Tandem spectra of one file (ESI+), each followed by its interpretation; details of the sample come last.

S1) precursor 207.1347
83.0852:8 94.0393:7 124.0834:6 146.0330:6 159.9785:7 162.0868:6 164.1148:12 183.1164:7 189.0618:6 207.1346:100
Best ion formula, uncertain: C11H20NaO2+. Another ion of the same compound would help confirm this. tR 4.1 min.

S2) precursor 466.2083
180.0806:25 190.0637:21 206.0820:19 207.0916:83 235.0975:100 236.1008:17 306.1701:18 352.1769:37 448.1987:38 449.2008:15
Ion C24H28N5O5+, likely [M+H]+ of C24H27N5O5; structure open. Class: Carboxylic acids and derivatives. A better scan would help confirm this. (p = 0.91). tR 4.2 min.
Fragment ions: 180.0806 C13H10N+; 190.0637 C14H8N+; 206.0820 C14H10N2+•; 207.0916 C14H11N2+; 235.0975 C14H11N4+
Candidates for C24H27N5O5 [M+H]+, with the chance of each: CC(C)C(C(=O)O)N(Cc1ccc(-c2ccccc2-c2nn[nH]n2)cc1)C(=O)CCCC(=O)O (in silico) 20%; something else 80%

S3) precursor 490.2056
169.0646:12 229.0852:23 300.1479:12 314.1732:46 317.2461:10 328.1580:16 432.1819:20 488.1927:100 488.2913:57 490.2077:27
Best ion formula, uncertain: C25H32NO9+. A better scan would help confirm this. tR 4.2 min.

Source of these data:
Species: Homo sapiens
Instrument: maXis 4G
Preparation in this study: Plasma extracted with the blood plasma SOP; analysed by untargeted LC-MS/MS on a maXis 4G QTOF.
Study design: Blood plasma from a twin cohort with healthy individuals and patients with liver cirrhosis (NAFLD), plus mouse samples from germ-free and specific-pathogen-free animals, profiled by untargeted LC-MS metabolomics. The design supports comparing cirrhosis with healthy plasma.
Material: blood plasma
Clinical group: liver cirrhosis
Data set: Nobel twin study blood plasma
Accession: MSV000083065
